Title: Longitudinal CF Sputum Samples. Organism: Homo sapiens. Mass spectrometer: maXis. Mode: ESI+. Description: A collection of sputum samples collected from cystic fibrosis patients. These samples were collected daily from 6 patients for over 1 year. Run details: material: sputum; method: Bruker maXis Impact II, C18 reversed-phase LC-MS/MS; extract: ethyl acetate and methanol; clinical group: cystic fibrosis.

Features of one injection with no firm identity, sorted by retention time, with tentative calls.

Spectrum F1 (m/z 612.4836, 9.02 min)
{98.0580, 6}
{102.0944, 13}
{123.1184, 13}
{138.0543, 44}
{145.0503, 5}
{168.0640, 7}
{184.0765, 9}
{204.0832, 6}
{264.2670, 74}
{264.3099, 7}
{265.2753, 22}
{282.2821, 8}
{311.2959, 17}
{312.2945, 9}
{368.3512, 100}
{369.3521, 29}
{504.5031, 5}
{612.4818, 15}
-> Ion formula probably C35H66NO7+. A better scan would help confirm this.
Peak assignments: m/z 138.0543 C7H8NO2+; m/z 264.2670 C18H34N+; m/z 368.3512 C23H46NO2+; m/z 612.4818 precursor

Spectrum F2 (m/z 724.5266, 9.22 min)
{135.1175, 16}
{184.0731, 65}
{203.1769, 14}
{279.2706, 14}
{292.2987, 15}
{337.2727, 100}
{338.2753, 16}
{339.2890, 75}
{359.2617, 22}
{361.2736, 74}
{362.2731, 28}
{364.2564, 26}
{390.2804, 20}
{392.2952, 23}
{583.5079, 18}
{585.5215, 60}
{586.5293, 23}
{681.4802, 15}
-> Ion formula probably C41H75NO7P+. Likely class: Glycerophospholipids. A better scan would help confirm this.
Peak assignments: m/z 292.2987 C20H38N+; m/z 337.2727 C21H37O3+; m/z 339.2890 C21H39O3+; m/z 361.2736 C23H37O3+; m/z 392.2952 C27H38NO+; m/z 583.5079 C39H67O3+; m/z 585.5215 C39H69O3+; m/z 681.4802 C39H70O7P+ loss of C2H5N

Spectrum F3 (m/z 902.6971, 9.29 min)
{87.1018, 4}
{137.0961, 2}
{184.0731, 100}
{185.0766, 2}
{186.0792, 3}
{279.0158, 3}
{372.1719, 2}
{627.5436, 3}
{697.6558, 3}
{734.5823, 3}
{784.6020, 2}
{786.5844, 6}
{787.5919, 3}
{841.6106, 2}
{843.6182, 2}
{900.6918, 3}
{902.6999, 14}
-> Ion formula probably C54H97NO7P+.

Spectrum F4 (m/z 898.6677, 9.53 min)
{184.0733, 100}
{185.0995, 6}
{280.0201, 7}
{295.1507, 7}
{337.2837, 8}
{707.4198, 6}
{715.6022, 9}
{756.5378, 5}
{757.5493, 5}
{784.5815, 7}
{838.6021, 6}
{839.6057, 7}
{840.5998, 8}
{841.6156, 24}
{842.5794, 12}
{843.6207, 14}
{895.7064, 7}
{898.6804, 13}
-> A weak lead: PC 46:7, C54H94NO8P, [M+H-H2O]+.
Peak assignments: m/z 715.6022 C49H79O3+; m/z 757.5493 C46H78O6P+; m/z 843.6207 C51H88O7P+ loss of C3H5N

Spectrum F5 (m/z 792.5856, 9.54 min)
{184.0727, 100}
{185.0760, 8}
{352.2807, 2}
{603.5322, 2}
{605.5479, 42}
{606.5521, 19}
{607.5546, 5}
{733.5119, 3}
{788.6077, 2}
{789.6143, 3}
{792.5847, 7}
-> No confident formula. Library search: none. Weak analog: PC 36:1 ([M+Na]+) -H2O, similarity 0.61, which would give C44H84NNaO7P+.

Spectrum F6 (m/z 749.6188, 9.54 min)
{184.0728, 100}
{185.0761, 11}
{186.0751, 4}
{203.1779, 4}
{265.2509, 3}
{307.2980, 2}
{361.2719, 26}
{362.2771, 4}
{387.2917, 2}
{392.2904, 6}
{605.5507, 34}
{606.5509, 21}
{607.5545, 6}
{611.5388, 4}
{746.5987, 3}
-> Ion formula probably C41H86N2O7P+. Another ion of the same compound would help confirm this.
Peak assignments: m/z 361.2719 C23H37O3+; m/z 392.2904 C20H43NO4P+

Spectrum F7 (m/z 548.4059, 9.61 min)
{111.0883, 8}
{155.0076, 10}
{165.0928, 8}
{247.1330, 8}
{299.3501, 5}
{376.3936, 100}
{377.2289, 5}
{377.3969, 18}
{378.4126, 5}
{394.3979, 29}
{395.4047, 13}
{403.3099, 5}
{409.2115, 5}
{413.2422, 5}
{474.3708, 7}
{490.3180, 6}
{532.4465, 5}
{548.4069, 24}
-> A weak lead: LPE O-24:2, C29H58NO6P, [M+H]+. A better scan would help confirm this.
Peak assignments: m/z 247.1330 C15H19O3+; m/z 376.3936 C26H50N+; m/z 474.3708 C26H53NO4P+ loss of C3H6O2; m/z 548.4069 precursor

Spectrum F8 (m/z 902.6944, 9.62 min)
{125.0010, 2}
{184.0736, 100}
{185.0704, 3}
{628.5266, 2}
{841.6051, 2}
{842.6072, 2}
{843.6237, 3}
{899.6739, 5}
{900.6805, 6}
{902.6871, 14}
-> Ion formula probably C54H97NO7P+.

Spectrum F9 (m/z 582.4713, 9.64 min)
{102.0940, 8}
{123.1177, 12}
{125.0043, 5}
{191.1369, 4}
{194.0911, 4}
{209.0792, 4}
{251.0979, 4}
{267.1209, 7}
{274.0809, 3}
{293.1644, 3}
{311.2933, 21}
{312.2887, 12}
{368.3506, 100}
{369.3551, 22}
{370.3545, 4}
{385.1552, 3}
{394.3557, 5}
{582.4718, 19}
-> Ion formula probably C34H64NO6+. A better scan would help confirm this.
Peak assignments: m/z 267.1209 C14H19O5+; m/z 311.2933 C20H39O2+; m/z 312.2887 C19H38NO2+; m/z 368.3506 C23H46NO2+; m/z 582.4718 precursor

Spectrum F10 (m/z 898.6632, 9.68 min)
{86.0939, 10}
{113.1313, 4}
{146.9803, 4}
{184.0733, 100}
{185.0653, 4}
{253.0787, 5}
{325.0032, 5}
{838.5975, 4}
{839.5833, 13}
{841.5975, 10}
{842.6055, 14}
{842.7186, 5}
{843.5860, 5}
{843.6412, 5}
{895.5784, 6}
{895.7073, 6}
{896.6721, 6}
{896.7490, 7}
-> Ion formula probably C54H93NO7P+. A better scan would help confirm this.
Peak assignments: m/z 113.1313 C8H17+; m/z 841.5975 C50H84NO7P+•; m/z 842.6055 C50H85NO7P+ loss of C4H8

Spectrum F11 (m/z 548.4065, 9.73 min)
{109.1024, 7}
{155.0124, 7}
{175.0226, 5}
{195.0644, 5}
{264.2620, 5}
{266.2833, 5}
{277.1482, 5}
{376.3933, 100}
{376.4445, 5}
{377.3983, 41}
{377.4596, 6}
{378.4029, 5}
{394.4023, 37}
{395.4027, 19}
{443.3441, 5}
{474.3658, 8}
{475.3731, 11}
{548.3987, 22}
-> Probably LPE O-24:2, C29H58NO6P, as [M+H]+.
Peak assignments: m/z 266.2833 C18H36N+; m/z 376.3933 C26H50N+; m/z 394.4023 C26H52NO+

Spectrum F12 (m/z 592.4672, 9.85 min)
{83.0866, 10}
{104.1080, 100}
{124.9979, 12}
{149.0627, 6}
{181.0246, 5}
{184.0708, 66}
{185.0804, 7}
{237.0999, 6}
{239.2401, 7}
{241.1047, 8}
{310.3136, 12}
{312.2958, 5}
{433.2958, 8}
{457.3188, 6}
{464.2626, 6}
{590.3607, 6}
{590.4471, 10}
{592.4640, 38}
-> The ion is C32H67NO6P+. A better scan would help confirm this.

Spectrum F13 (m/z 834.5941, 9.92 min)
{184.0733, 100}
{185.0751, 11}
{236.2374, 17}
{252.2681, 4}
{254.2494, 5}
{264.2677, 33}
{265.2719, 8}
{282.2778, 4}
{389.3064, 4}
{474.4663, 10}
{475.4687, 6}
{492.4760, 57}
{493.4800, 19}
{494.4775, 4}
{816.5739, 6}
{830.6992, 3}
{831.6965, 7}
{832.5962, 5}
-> No confident formula. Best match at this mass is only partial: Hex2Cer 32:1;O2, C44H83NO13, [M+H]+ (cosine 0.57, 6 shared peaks).

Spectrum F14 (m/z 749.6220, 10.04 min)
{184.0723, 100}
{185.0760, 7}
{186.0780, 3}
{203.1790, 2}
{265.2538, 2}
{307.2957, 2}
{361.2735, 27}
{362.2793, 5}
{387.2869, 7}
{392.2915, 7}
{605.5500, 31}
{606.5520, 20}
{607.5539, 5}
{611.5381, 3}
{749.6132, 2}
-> A weak lead: PC O-34:0, C42H86NO7P, [M+H]+. The selected precursor is its M+1 isotope peak.

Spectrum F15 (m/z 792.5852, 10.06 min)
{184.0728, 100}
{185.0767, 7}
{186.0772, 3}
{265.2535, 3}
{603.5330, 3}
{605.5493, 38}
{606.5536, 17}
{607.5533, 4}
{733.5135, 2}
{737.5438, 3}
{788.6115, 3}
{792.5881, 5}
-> Likely formula C46H82NO7P ([M+H]+, ion C46H83NO7P+). Likely class: Glycerophospholipids. A better scan would help confirm this.
Peak assignments: m/z 605.5493 C39H73O4+; m/z 792.5881 precursor

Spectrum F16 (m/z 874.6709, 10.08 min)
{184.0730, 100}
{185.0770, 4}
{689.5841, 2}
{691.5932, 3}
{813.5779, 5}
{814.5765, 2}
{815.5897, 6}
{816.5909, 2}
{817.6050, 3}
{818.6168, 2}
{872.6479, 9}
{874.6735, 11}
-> A weak lead: PC O-44:7, C52H92NO7P, [M+H]+. A better scan would help confirm this.
Peak assignments: m/z 815.5897 C49H84O7P+ loss of C3H9N; m/z 874.6735 precursor

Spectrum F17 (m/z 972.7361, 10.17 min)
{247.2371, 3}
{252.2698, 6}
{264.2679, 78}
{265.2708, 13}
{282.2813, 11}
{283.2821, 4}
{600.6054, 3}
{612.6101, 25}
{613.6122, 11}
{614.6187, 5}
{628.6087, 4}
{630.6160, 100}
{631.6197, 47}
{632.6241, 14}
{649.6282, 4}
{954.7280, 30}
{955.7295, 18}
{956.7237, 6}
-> The ion is C54H102NO13+. Likely class: Sphingolipids. A better scan would help confirm this.
Peak assignments: m/z 264.2679 C18H34N+; m/z 614.6187 C42H80NO+; m/z 630.6160 C42H80NO2+; m/z 955.7295 C54H101NO12+•

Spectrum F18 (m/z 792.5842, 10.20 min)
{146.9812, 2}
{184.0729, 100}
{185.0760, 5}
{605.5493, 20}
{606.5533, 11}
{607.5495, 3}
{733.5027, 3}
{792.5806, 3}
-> Ion formula probably C46H83NO7P+. A better scan would help confirm this.
Peak assignments: m/z 605.5493 C39H73O4+; m/z 792.5806 precursor

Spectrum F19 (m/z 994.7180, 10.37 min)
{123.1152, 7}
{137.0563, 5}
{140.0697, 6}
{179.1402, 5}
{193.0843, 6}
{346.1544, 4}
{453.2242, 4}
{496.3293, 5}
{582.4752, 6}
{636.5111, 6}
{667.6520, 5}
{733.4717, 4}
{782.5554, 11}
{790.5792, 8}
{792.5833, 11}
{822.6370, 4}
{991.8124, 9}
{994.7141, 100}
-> Probably Hex2Cer 42:2;O2, C54H101NO13, as [M+Na]+. Another ion of the same compound would help confirm this.
Peak assignments: m/z 137.0563 C6H10NaO2+; m/z 140.0697 C7H10NO2+; m/z 179.1402 C10H20NaO+; m/z 782.5554 C44H78O11+•; m/z 790.5792 C44H81NNaO9+; m/z 792.5833 C42H82NO12+; m/z 822.6370 C46H89NNaO9+; m/z 994.7141 precursor

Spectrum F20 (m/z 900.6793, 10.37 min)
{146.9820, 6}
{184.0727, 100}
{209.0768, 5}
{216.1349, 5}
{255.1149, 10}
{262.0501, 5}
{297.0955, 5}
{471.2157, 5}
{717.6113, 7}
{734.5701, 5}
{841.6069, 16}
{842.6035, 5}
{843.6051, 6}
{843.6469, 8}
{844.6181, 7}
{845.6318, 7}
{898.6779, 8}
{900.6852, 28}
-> A weak lead: PC O-46:8, C54H94NO7P, [M+H]+. A better scan would help confirm this.
Peak assignments: m/z 841.6069 C51H86O7P+ loss of C3H9N; m/z 842.6035 C50H85NO7P+ loss of C4H10; m/z 844.6181 C50H87NO7P+ loss of C4H8

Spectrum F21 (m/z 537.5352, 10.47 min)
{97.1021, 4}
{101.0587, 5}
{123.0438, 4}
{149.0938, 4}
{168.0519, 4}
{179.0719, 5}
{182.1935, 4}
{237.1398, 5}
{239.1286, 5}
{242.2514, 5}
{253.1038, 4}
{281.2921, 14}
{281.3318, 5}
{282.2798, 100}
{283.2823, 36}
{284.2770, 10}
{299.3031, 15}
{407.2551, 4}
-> Likely formula C34H68N2O2 ([M+H]+, ion C34H69N2O2+). A better scan would help confirm this.
Peak assignments: m/z 101.0587 C5H9O2+; m/z 123.0438 C7H7O2+; m/z 282.2798 C18H36NO+
Chance of each structure for C34H68N2O2 [M+H]+: N-[2-(hexadecanoylamino)ethyl]hexadecanamide, CCCCCCCCCCCCCCCC(=O)NCCNC(=O)CCCCCCCCCCCCCCC: 0.15; 2-hexyl-N-[2-(2-hexyldecanoylamino)ethyl]decanamide, CCCCCCCCC(CCCCCC)C(=O)NCCNC(=O)C(CCCCCC)CCCCCCCC: 0.03; something else: 0.82

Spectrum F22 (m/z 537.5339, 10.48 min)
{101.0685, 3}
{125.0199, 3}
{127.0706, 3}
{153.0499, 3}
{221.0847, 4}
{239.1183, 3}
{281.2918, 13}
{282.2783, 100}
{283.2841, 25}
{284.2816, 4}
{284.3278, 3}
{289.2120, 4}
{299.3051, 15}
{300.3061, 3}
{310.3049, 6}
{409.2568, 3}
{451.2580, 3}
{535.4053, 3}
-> Likely formula C34H68N2O2 ([M+H]+, ion C34H69N2O2+). A better scan would help confirm this.
Peak assignments: m/z 282.2783 C18H36NO+; m/z 299.3051 C18H39N2O+
Chance of each structure for C34H68N2O2 [M+H]+: N-[2-(hexadecanoylamino)ethyl]hexadecanamide, CCCCCCCCCCCCCCCC(=O)NCCNC(=O)CCCCCCCCCCCCCCC: 0.15; 2-hexyl-N-[2-(2-hexyldecanoylamino)ethyl]decanamide, CCCCCCCCC(CCCCCC)C(=O)NCCNC(=O)C(CCCCCC)CCCCCCCC: 0.03; something else: 0.82

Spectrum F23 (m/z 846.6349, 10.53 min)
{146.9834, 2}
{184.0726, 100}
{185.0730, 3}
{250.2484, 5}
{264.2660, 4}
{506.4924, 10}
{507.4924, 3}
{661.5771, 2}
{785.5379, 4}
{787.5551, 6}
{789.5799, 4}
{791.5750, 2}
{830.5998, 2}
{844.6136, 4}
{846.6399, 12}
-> A weak lead: PC O-42:7, C50H88NO7P, [M+H]+. A better scan would help confirm this.
Peak assignments: m/z 506.4924 C33H64NO2+; m/z 846.6399 precursor

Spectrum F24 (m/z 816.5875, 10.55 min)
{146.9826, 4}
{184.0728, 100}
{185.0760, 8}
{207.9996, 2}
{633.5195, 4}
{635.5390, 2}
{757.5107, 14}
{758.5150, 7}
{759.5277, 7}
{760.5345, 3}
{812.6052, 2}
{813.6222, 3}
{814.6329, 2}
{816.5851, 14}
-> Ion formula probably C46H84NNaO7P+. Likely class: Glycerophospholipids.
Peak assignments: m/z 757.5107 C43H75NaO7P+ loss of C3H9N; m/z 759.5277 C43H77NaO7P+ loss of C3H7N; m/z 816.5851 precursor

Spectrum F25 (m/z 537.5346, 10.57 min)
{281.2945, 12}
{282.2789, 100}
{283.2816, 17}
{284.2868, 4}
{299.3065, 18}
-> Tentatively N-[2-(hexadecanoylamino)ethyl]hexadecanamide, CCCCCCCCCCCCCCCC(=O)NCCNC(=O)CCCCCCCCCCCCCCC or a related isomer (C34H68N2O2, [M+H]+). Likely class: Fatty Acyls.
Peak assignments: m/z 281.2945 C18H37N2+; m/z 282.2789 C18H36NO+
Chance of each structure for C34H68N2O2 [M+H]+: N-[2-(hexadecanoylamino)ethyl]hexadecanamide, CCCCCCCCCCCCCCCC(=O)NCCNC(=O)CCCCCCCCCCCCCCC: 0.68; something else: 0.32
